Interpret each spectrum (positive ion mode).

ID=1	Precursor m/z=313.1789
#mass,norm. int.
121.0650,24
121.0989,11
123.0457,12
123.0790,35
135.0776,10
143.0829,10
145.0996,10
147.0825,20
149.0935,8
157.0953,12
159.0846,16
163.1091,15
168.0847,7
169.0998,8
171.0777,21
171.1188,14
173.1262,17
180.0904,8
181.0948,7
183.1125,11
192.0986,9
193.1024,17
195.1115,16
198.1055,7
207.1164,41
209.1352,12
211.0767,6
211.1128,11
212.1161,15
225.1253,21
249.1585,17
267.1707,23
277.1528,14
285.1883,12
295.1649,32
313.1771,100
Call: Tentative composition C20H25O3+. A better scan would help confirm this. Elutes at 8.1 min.

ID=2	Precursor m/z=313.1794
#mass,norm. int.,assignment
93.0698,17,C7H9+
105.0704,15,C8H9+
121.0603,13,
123.0424,20,C7H7O2+ loss of C13H18O
123.0794,18,C8H11O+ loss of C12H14O2
131.0833,11,
135.0797,25,C9H11O+ loss of C11H14O2
145.1014,32,C11H13+ loss of C9H12O3
157.1030,24,
159.0745,12,
159.1122,20,
165.0699,15,C13H9+ loss of C7H16O3
169.0988,29,C13H13+ loss of C7H12O3
171.0853,39,
173.0977,11,C12H13O+ loss of C8H12O2
181.1016,19,C14H13+ loss of C6H12O3
183.1160,17,C14H15+ loss of C6H10O3
189.0906,16,C12H13O2+ loss of C8H12O
192.0924,12,
196.0869,15,
197.0902,12,
199.1136,16,C14H15O+ loss of C6H10O2
207.1138,14,
209.0895,15,
210.1044,13,
211.1149,15,
225.1261,27,C16H17O+ loss of C4H8O2
225.1627,15,C17H21+ loss of C3H4O3
234.1395,13,
239.1525,11,
239.1765,15,C18H23+ loss of C2H2O3
249.1685,12,
267.1756,29,C19H23O+ loss of CH2O2
285.1828,25,C19H25O2+ loss of CO
295.1691,42,C20H23O2+ loss of H2O
313.1783,100,C20H25O3+ precursor
Call: The ion is C20H25O3+. A better scan would help confirm this. Confidence 0.97. Elutes at 8.1 min.

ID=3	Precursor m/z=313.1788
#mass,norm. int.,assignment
91.0528,11,C7H7+
105.0706,20,C8H9+
119.0839,28,C9H11+ loss of C11H14O3
121.0639,21,C8H9O+ loss of C12H16O2
121.1001,13,C9H13+ loss of C11H12O3
123.0408,17,
123.0815,24,C8H11O+ loss of C12H14O2
135.1180,17,C10H15+ loss of C10H10O3
143.0856,17,C11H11+ loss of C9H14O3
145.1012,31,C11H13+ loss of C9H12O3
155.0866,22,C12H11+ loss of C8H14O3
157.0966,17,
159.0776,12,
159.1137,11,
163.1109,15,C11H15O+ loss of C9H10O2
166.0816,12,
169.1019,18,C13H13+ loss of C7H12O3
171.0797,17,C12H11O+ loss of C8H14O2
171.1016,12,C9H15O3+ loss of C11H10
173.0960,11,C12H13O+ loss of C8H12O2
181.0945,10,
191.1011,14,
197.1343,17,C15H17+ loss of C5H8O3
205.0955,11,
207.1113,34,
209.1326,17,C16H17+ loss of C4H8O3
211.1134,22,C15H15O+ loss of C5H10O2
224.0830,12,
225.1292,22,C16H17O+ loss of C4H8O2
235.1110,14,C17H15O+ loss of C3H10O2
239.1761,18,C18H23+ loss of C2H2O3
253.1141,18,
267.1718,28,C19H23O+ loss of CH2O2
285.1797,26,
295.1674,39,C20H23O2+ loss of H2O
313.1777,100,C20H25O3+ precursor
Call: Tentative composition C20H25O3+. Confidence 0.87. Elutes at 8.1 min.

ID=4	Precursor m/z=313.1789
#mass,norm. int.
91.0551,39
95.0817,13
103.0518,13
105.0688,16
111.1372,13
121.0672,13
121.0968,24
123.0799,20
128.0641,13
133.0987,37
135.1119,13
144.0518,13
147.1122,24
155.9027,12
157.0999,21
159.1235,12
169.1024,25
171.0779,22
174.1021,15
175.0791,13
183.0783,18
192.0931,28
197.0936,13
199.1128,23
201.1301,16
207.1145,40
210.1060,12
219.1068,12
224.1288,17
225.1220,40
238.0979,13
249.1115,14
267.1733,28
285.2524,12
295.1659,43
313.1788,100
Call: The ion is C20H25O3+. Elutes at 8.1 min.

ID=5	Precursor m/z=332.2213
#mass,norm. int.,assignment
81.0711,9,C6H9+
95.0897,7,
105.0352,6,
105.0719,6,
121.1069,6,
137.1340,47,C10H17+ loss of C10H13NO3
145.0680,10,
148.0783,22,
149.0601,42,C9H9O2+ loss of C11H21NO
150.0908,5,C9H12NO+ loss of C11H18O2
155.0803,6,
160.0782,10,
171.0005,5,
176.0739,74,
177.0550,54,C10H9O3+ loss of C10H21N
178.0883,19,
179.0692,21,C10H11O3+ loss of C10H19N
187.1142,15,
190.0910,16,
191.0690,51,C11H11O3+ loss of C9H19N
194.0800,44,C10H12NO3+ loss of C10H18
202.0867,5,C12H12NO2+ loss of C8H18O
205.1257,5,
214.1189,11,
227.1106,9,
240.2691,7,
241.2192,9,
259.1255,6,
271.2021,6,C19H27O+ loss of CH3NO2
286.2110,10,
287.1996,23,C19H27O2+ loss of CH3NO
288.2003,8,
297.1819,19,C20H25O2+ loss of H2O + NH3
314.2087,35,C20H28NO2+ loss of H2O
315.1979,100,C20H27O3+ loss of NH3
332.2251,63,C20H30NO3+ precursor
Call: Tentative composition C20H30NO3+. A better scan would help confirm this. Confidence 0.71. Elutes at 8.2 min.

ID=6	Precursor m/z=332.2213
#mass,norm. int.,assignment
93.0710,9,C7H9+
95.0854,21,C7H11+
119.0840,14,C9H11+
121.0632,13,C8H9O+
125.0633,10,
131.0876,9,
136.8625,9,
137.1328,73,C10H17+ loss of C10H13NO3
148.0764,26,C9H10NO+ loss of C11H20O2
149.0596,77,C9H9O2+ loss of C11H21NO
149.0964,9,C10H13O+ loss of C10H17NO2
161.0534,22,
162.0619,22,
162.0891,12,C10H12NO+ loss of C10H18O2
163.0797,18,
173.0928,12,
176.0683,92,C10H10NO2+ loss of C10H20O
177.0497,18,
178.0868,16,C10H12NO2+ loss of C10H18O
185.0984,11,
190.0845,17,C11H12NO2+ loss of C9H18O
191.0674,57,
193.0838,17,C11H13O3+ loss of C9H17N
194.0815,100,C10H12NO3+ loss of C10H18
205.0874,13,C12H13O3+ loss of C8H17N
215.1079,53,C14H15O2+ loss of C6H15NO
225.1201,9,
233.1153,14,C14H17O3+ loss of C6H13N
241.1243,9,
246.1451,9,
269.1935,14,
287.1967,33,C19H27O2+ loss of CH3NO
297.1785,12,
314.2082,41,C20H28NO2+ loss of H2O
315.1923,94,C20H27O3+ loss of NH3
332.2214,75,C20H30NO3+ precursor
Call: Tentative composition C20H30NO3+. Confidence 0.72. Elutes at 8.2 min.

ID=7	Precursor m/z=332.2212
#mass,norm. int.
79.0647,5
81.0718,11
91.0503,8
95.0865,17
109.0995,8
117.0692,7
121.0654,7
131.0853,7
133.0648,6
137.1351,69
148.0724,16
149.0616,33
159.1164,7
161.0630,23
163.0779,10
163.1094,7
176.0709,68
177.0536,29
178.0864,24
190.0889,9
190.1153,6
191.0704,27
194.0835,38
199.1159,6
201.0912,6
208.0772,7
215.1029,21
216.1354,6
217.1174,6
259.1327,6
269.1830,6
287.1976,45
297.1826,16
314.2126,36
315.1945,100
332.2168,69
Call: Precursor loses NH3 to 315.1945, H2O to 314.2126, H2O + NH3 to 297.1826, CH3NO to 287.1976. Fragments with one fitting formula: 95.0865 C7H11+. No formula scored well. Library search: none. Elutes at 8.3 min.

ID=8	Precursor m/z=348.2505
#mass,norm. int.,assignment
105.0689,7,C8H9+
133.0635,43,C9H9O+
147.0786,19,C10H11O+
149.0936,9,
161.0605,100,C10H9O2+ loss of C11H25NO
162.0613,5,
175.0725,10,
193.0876,39,C11H13O3+ loss of C10H21N
207.0967,7,
271.2097,12,
299.1958,9,
331.2241,7,C21H31O3+ loss of NH3
Call: Ion C21H34NO3+, likely [M+NH4]+ of C21H30O3; structure open. Confidence 0.73. Elutes at 8.3 min.

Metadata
Sample origin: Euphorbia abdelkuri
Instrument: Maxis II q-TOF
Preparation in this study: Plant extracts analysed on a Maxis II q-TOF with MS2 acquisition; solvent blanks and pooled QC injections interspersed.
Title: Various plant parts
